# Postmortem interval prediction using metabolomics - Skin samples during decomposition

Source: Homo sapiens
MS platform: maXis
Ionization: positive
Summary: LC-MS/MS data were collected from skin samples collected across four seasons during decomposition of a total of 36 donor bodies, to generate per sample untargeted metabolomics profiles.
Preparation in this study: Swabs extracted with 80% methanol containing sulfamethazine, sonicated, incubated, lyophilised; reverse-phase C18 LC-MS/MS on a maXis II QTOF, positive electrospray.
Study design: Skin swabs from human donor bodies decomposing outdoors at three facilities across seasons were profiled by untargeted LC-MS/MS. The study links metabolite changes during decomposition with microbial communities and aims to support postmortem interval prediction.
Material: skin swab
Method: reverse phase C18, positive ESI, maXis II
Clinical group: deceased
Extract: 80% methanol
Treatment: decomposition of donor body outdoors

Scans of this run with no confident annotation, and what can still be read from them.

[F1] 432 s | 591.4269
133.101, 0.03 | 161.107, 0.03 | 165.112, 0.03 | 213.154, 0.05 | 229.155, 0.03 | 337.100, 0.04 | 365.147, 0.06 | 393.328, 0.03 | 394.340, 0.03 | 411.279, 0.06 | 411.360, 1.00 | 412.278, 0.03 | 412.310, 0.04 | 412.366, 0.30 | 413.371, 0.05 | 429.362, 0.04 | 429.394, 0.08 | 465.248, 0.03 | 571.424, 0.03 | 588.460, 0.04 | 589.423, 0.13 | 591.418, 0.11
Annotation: Tentative composition C35H59O7+.
Assigned peaks: 411.360 C29H47O+ | 429.362 C25H49O5+ | 429.394 C26H53O4+
Possible structures for C35H58O7 [M+H]+ (probability): 0.47 CCC(CCC(C)C1CCC2C3C(=O)C=C4CC(OC5OC(CO)C(O)C(O)C5O)CCC4(C)C3CCC12C)C(C)C | 0.53 other

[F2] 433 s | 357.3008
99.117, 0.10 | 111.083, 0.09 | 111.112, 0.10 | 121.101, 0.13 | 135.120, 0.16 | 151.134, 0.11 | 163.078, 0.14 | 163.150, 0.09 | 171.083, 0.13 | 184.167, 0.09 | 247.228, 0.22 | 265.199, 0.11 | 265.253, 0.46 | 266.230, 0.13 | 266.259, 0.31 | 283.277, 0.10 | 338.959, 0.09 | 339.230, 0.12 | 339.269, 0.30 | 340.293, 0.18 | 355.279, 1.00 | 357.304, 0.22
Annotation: Ion formula C21H41O4+; adduct and structure open. This scan alone may not settle the call. Some main peaks are unassigned, so the spectrum may be mixed.

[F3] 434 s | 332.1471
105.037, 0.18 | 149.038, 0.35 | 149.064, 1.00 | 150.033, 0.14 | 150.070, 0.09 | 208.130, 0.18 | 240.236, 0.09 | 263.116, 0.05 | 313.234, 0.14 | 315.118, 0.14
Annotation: Ion formula C18H22NO5+; adduct and structure open. This scan alone may not settle the call. Some main peaks are unassigned, so the spectrum may be mixed.

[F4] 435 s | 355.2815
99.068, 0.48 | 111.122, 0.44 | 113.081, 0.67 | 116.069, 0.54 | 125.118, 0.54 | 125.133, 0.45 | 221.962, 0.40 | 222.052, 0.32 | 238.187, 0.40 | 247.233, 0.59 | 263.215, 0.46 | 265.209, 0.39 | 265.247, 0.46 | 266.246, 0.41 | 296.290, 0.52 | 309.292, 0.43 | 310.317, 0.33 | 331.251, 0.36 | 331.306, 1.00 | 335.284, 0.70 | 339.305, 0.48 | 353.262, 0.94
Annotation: By mass alone: 125.133 C9H17+, 116.069 C5H10NO2+.

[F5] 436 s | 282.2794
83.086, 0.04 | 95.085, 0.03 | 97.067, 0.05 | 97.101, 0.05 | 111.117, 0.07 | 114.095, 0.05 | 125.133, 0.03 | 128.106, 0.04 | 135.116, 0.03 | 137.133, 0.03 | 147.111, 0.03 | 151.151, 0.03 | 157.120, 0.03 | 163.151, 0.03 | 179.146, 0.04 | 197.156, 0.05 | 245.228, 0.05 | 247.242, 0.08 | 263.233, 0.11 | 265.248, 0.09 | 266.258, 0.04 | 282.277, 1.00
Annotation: Tentative composition C18H36NO+.

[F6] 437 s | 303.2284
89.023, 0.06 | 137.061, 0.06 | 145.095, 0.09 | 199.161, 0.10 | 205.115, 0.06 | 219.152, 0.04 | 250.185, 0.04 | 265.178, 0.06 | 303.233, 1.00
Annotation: Ion formula C18H32NaO2+; adduct and structure open. This ion alone may not settle the call.

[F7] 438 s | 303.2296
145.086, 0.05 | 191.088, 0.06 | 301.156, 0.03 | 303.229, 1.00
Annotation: Tentative composition C18H32NaO2+. This ion alone may not settle the call.

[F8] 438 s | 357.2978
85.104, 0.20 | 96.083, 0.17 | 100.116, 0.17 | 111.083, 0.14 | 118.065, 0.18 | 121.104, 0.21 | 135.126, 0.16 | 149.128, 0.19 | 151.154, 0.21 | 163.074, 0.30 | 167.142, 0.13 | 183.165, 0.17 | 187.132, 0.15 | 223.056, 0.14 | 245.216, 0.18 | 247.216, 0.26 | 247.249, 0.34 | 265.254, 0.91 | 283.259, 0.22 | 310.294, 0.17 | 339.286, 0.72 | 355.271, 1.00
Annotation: Losses from the precursor: H2O to 339.286.

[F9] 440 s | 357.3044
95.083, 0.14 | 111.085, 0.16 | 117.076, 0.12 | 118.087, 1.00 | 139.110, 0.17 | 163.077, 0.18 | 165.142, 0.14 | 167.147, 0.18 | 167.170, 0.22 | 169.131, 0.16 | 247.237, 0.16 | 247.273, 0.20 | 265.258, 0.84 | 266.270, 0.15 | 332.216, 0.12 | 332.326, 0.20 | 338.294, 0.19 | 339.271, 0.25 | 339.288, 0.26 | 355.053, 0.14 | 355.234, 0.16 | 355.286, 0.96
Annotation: By mass alone: 118.087 C5H12NO2+.

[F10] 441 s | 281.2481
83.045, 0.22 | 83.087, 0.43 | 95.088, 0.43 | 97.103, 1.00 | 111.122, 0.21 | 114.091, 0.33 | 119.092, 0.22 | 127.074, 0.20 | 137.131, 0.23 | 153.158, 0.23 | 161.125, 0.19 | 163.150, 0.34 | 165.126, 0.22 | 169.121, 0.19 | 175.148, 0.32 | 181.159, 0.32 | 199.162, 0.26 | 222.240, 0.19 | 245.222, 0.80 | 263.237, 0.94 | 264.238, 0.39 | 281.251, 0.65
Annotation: Losses from the precursor: H2O to 263.237. By mass alone: 163.150 C12H19+, 97.103 C7H13+.

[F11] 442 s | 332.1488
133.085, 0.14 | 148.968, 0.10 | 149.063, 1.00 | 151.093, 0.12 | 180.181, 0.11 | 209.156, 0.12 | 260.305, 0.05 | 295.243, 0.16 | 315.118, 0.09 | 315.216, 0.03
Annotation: Ion formula C18H22NO5+; adduct and structure open. This scan alone may not settle the call. Some main peaks are unassigned, so the spectrum may be mixed.

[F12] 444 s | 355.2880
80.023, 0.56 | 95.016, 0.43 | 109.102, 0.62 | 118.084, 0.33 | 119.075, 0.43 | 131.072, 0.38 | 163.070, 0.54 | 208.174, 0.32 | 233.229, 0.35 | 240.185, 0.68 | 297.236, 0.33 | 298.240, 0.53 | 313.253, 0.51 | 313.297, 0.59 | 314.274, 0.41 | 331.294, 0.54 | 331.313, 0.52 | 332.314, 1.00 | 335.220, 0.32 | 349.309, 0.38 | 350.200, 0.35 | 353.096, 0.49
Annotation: By mass alone: 109.102 C8H13+, 80.023 C3H2N3+.

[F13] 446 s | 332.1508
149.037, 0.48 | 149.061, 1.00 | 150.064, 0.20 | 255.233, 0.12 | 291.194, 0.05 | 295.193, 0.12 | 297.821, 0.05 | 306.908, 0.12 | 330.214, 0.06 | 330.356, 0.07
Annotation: Ion formula C18H22NO5+; adduct and structure open. This scan alone may not settle the call.
Assigned peaks: 149.061 C9H9O2+

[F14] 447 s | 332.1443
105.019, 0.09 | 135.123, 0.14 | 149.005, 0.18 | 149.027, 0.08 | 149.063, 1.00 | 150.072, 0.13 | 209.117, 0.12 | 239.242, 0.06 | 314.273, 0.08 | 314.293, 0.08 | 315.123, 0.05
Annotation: Ion formula C18H22NO5+; adduct and structure open. This scan alone may not settle the call. Some main peaks are unassigned, so the spectrum may be mixed.

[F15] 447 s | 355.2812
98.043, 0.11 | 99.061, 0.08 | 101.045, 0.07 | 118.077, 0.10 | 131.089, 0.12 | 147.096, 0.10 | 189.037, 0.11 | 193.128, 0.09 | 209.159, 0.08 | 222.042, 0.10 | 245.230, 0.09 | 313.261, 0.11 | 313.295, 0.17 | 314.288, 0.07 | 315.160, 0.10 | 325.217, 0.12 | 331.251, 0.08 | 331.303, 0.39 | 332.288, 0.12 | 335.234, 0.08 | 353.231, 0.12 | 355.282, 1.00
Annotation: Tentative composition C21H39O4+. This scan alone may not settle the call. Some main peaks are unassigned, so the spectrum may be mixed.

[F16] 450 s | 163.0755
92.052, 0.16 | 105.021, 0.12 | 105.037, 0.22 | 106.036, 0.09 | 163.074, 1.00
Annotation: Tentative composition C10H11O2+. This scan alone may not settle the call.

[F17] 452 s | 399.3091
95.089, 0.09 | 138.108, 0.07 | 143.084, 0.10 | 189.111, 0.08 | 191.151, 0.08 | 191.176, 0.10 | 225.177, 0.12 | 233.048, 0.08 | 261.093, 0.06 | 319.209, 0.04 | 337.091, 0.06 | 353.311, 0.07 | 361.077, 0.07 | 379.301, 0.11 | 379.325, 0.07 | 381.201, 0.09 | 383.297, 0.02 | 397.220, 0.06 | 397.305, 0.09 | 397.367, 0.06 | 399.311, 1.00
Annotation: Tentative composition C23H43O5+. This scan alone may not settle the call.

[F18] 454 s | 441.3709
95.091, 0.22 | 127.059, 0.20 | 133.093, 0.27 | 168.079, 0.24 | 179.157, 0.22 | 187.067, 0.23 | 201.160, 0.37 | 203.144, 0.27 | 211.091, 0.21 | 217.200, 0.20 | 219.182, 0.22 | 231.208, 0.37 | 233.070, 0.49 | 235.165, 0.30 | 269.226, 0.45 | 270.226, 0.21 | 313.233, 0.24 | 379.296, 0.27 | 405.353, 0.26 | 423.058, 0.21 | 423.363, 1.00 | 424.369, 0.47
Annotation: Tentative composition C30H49O2+. Some main peaks are unassigned, so the spectrum may be mixed.

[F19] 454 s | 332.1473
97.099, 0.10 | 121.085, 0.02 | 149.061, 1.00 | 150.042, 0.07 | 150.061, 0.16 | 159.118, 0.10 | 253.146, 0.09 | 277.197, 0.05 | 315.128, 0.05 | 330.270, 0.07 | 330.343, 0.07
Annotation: [M+NH4]+ of C18H18O5, probably Diethylene glycol dibenzoate, O=C(OCCOCCOC(=O)c1ccccc1)c1ccccc1.
Assigned peaks: 97.099 C7H13+ | 149.061 C9H9O2+ | 159.118 C12H15+
Possible structures for C18H18O5 [M+NH4]+ (probability): 0.75 Diethylene glycol dibenzoate, O=C(OCCOCCOC(=O)c1ccccc1)c1ccccc1 | 0.25 other

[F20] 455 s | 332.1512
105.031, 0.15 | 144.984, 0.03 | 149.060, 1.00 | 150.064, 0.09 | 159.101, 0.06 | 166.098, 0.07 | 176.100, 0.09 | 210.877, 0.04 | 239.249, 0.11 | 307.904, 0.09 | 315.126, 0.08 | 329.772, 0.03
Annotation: Ion formula C18H22NO5+; adduct and structure open. This scan alone may not settle the call.
Assigned peaks: 149.060 C9H9O2+ | 159.101 C8H15O3+ | 315.126 C18H19O5+ (NH3 lost)
Possible structures for C18H18O5 [M+NH4]+ (probability): 0.30 Diethylene glycol dibenzoate, O=C(OCCOCCOC(=O)c1ccccc1)c1ccccc1 | 0.70 other

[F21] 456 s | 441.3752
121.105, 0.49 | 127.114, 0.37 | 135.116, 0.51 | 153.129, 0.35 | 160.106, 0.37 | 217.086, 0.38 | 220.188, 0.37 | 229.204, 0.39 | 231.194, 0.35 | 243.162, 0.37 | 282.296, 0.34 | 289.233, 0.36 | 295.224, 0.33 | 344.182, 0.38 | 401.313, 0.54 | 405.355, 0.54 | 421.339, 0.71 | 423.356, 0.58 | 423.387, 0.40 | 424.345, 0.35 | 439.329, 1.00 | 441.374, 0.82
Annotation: Tentative composition C30H49O2+. This scan alone may not settle the call. Some main peaks are unassigned, so the spectrum may be mixed.

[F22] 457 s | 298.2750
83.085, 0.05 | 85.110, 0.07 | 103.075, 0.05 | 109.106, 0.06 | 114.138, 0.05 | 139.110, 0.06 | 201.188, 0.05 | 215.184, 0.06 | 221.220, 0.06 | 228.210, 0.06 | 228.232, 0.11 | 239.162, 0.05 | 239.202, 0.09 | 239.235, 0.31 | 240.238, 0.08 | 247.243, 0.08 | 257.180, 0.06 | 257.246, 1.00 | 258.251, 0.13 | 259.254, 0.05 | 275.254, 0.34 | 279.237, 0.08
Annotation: Tentative composition C18H36NO2+.
Assigned peaks: 83.085 C6H11+ | 103.075 C5H11O2+ | 228.232 C14H30NO+ (C4H6O lost) | 239.202 C15H27O2+ (C3H9N lost) | 239.235 C16H31O+ (C2H5NO lost) | 257.246 C16H33O2+ (C2H3N lost)
